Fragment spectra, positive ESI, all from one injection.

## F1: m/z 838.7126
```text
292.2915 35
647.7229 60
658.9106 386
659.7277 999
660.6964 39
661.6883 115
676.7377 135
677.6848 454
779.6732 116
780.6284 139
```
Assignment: Tentatively the lipid HexCer 44:2;O2 (C50H95NO8, [M+H]+). A better scan would help confirm this. Estimated probability 0.54. Retention 64.6 min.
Peak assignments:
m/z 661.6883 C45H89O2+
m/z 677.6848 C48H87N+•
m/z 779.6732 C48H91O7+

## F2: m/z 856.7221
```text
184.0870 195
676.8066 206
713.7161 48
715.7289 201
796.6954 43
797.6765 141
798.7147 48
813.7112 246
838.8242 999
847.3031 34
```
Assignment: Tentative composition C50H98NO9+. A better scan would help confirm this. Some main peaks are unassigned, so the spectrum may be mixed. Retention 64.6 min.

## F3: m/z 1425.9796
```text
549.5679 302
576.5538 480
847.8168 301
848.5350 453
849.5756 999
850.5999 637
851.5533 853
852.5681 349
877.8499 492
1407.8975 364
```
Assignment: Tentative composition C79H143O17P2+. Another ion of the same compound would help confirm this. Some main peaks are unassigned, so the spectrum may be mixed. Retention 65.2 min.

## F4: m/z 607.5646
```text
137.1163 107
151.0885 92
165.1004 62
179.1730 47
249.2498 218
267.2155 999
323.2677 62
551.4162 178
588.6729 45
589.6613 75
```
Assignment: Tentative composition C39H75O4+. A better scan would help confirm this. Retention 65.2 min.

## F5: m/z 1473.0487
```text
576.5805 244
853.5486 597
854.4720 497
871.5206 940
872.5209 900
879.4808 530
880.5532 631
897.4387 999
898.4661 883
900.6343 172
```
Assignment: Tentative composition C81H152NO17P2+. A better scan would help confirm this. Some main peaks are unassigned, so the spectrum may be mixed. Retention 66.0 min.

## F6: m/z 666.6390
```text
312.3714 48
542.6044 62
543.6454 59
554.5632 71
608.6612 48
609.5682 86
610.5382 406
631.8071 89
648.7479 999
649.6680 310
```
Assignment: Tentative composition C42H84NO4+. Some main peaks are unassigned, so the spectrum may be mixed. Retention 64.8 min.

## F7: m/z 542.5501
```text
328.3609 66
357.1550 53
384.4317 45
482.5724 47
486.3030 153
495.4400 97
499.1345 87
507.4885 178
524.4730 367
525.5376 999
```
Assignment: Tentative composition C34H72NO3+. A better scan would help confirm this. Some main peaks are unassigned, so the spectrum may be mixed. Retention 65.9 min.

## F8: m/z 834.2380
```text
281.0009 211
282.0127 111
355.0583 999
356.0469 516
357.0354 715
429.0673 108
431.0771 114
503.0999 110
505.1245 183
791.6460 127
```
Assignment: Reads as siloxane background ion. A better scan would help confirm this. Estimated probability 0.93. Retention 65.1 min.

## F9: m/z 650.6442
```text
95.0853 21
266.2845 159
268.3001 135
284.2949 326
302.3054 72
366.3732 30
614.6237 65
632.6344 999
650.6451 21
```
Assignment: Tentatively the lipid Cer 42:1;O2 (C42H83NO3, [M+H]+). Estimated probability 0.67. Retention 64.4 min.
Peak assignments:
m/z 266.2845 C18H36N+
m/z 268.3001 C18H38N+
m/z 284.2949 C18H38NO+
m/z 302.3054 C18H40NO2+
m/z 614.6237 C42H80NO+
m/z 632.6344 C42H82NO2+
m/z 650.6451 C42H84NO3+ (precursor)

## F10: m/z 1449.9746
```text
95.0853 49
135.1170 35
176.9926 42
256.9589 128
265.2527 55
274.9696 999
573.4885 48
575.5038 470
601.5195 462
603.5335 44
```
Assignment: Tentative composition C79H144NaO17P2+. Estimated probability 0.64. Retention 65.8 min.
Peak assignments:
m/z 95.0853 C7H11+
m/z 176.9926 C3H7NaO5P+
m/z 256.9589 C3H8NaO8P2+
m/z 265.2527 C18H33O+
m/z 274.9696 C3H10NaO9P2+

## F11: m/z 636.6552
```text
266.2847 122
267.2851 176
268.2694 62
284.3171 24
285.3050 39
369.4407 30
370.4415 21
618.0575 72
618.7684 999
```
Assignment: Reads as inorganic or metal-containing ion. Estimated probability 0.80. Retention 66.0 min.

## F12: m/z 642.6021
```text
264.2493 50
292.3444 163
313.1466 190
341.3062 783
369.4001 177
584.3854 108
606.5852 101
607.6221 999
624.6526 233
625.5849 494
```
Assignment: Tentative composition C39H80NO5+. Retention 65.2 min.

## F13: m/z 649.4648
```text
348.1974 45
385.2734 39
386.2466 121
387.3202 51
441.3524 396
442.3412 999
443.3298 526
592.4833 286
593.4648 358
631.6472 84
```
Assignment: Tentative composition C42H64O3P+. What was isolated is the M+2 isotope of that ion. Retention 65.6 min.

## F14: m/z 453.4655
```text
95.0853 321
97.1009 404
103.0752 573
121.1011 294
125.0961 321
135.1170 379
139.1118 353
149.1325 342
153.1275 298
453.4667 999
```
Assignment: [M+H]+ of C30H60O2; a weak lead is methyl nonacosanoate, CCCCCCCCCCCCCCCCCCCCCCCCCCCCC(=O)OC or something close to it. Class: Fatty Acyls. Estimated probability 0.51. Retention 65.9 min.
Peak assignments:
m/z 95.0853 C7H11+
m/z 97.1009 C7H13+
m/z 103.0752 C5H11O2+
m/z 121.1011 C9H13+
m/z 125.0961 C8H13O+
m/z 135.1170 C10H15+
m/z 139.1118 C9H15O+
m/z 149.1325 C11H17+
m/z 153.1275 C10H17O+
m/z 453.4667 C30H61O2+ (precursor)
Chance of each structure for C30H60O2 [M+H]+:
methyl nonacosanoate, CCCCCCCCCCCCCCCCCCCCCCCCCCCCC(=O)OC: 37%
ethyl octacosanoate, CCCCCCCCCCCCCCCCCCCCCCCCCCCC(=O)OCC: 6%
Octyl docosanoate, CCCCCCCCCCCCCCCCCCCCCC(=O)OCCCCCCCC: 4%
other: 53%

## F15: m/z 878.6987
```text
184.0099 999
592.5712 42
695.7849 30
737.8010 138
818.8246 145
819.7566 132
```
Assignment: Tentative composition C52H97NO7P+. A better scan would help confirm this. Some main peaks are unassigned, so the spectrum may be mixed. Retention 65.6 min.

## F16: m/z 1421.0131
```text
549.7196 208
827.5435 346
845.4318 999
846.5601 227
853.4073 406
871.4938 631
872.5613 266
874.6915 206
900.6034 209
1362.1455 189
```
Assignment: Tentative composition C77H146NO17P2+. What was isolated is the M+2 isotope of that ion. Retention 65.8 min.

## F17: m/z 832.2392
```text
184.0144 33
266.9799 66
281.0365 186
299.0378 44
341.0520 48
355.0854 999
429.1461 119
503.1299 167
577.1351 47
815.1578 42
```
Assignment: Reads as siloxane background ion. A better scan would help confirm this. Estimated probability 0.93. Retention 65.1 min.

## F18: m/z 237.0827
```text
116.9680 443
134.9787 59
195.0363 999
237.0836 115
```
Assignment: Likely calcium adduct ion: CaC8H21O3S+. Estimated probability 0.93. Retention 64.7 min.

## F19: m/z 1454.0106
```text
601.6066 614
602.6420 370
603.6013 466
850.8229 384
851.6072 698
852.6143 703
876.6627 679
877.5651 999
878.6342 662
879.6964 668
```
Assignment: Tentative composition C81H147O17P2+. Another ion of the same compound would help confirm this. Some main peaks are unassigned, so the spectrum may be mixed. Retention 66.0 min.

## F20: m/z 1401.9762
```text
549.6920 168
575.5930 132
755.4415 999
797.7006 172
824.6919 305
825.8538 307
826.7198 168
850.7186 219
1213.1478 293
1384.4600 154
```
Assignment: Tentative composition C77H143O17P2+. Another ion of the same compound would help confirm this. Some main peaks are unassigned, so the spectrum may be mixed. Retention 65.7 min.

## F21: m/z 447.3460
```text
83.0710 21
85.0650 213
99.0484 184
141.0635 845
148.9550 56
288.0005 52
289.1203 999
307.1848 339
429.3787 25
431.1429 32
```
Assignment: Tentative composition C28H47O4+. A better scan would help confirm this. Some main peaks are unassigned, so the spectrum may be mixed. Retention 66.0 min.

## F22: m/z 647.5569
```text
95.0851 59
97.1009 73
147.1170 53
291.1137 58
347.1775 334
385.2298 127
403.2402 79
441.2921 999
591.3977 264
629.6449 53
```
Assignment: Composition C39H76NaO5+; not identified further. A better scan would help confirm this. Retention 65.4 min.

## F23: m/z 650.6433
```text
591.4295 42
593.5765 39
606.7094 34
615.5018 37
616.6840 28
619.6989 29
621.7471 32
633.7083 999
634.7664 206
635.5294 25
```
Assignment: Tentative composition C42H84NO3+. A better scan would help confirm this. Some main peaks are unassigned, so the spectrum may be mixed. Retention 65.7 min.

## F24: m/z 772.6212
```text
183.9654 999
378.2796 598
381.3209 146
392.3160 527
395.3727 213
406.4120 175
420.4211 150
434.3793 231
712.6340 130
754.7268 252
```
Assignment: Tentative composition C44H87NO7P+. Retention 64.4 min.

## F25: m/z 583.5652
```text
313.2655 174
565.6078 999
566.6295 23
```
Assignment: Tentative composition C37H75O4+. A better scan would help confirm this. Some main peaks are unassigned, so the spectrum may be mixed. Retention 65.3 min.

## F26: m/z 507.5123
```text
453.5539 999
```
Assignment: Reads as inorganic or metal-containing ion. Estimated probability 0.80. Retention 65.9 min.

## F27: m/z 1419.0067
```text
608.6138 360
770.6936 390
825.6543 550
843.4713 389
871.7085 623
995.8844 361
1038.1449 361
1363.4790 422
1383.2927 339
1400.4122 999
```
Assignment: Tentative composition C77H146NO17P2+. A better scan would help confirm this. Some main peaks are unassigned, so the spectrum may be mixed. Retention 65.6 min.

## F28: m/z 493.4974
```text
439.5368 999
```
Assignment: Tentative composition C33H65O2+. A better scan would help confirm this. Some main peaks are unassigned, so the spectrum may be mixed. Retention 64.9 min.

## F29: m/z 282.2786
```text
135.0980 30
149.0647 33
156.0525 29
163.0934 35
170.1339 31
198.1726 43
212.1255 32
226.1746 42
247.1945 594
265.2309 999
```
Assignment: Composition C18H36NO+; not identified further. A better scan would help confirm this. Some main peaks are unassigned, so the spectrum may be mixed. Retention 65.4 min.

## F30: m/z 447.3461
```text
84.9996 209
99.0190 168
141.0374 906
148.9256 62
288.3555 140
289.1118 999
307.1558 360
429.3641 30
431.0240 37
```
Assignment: Tentative composition C28H47O4+. A better scan would help confirm this. Some main peaks are unassigned, so the spectrum may be mixed. Retention 64.8 min.

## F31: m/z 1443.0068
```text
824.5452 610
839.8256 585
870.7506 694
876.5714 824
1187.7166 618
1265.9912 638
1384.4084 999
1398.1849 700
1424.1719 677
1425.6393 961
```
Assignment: Tentative composition C79H146NO17P2+. A better scan would help confirm this. Some main peaks are unassigned, so the spectrum may be mixed. Retention 65.1 min.

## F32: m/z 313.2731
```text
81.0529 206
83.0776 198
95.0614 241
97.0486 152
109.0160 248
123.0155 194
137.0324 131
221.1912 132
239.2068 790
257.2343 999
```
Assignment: Tentative composition C19H37O3+. A better scan would help confirm this. Some main peaks are unassigned, so the spectrum may be mixed. Retention 65.3 min.

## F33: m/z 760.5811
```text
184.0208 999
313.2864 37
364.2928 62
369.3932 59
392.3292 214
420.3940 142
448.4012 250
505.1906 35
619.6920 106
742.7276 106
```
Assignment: Tentative composition C42H83NO8P+. A better scan would help confirm this. Retention 65.6 min.

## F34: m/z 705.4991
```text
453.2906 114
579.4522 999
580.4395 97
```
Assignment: Tentative composition C45H70O4P+. A better scan would help confirm this. Estimated probability 0.71. Retention 65.0 min.
Peak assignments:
m/z 579.4522 C35H64O4P+
Chance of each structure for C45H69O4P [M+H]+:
tris(4-nonylphenyl) phosphate, CCCCCCCCCc1ccc(OP(=O)(Oc2ccc(CCCCCCCCC)cc2)Oc2ccc(CCCCCCCCC)cc2)cc1: 5%
tris(2-nonylphenyl) phosphate, CCCCCCCCCc1ccccc1OP(=O)(Oc1ccccc1CCCCCCCCC)Oc1ccccc1CCCCCCCCC: 5%
other: 90%

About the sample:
Organism or sample type: Homo sapiens
Acquired on: LTQ Orbitrap Velos
Sample metadata: material: Calu-3 2B4 cells; method: lipidomics, positive mode; treatment: MERS-CoV expressing RFP infection; time: 3 hours
Project: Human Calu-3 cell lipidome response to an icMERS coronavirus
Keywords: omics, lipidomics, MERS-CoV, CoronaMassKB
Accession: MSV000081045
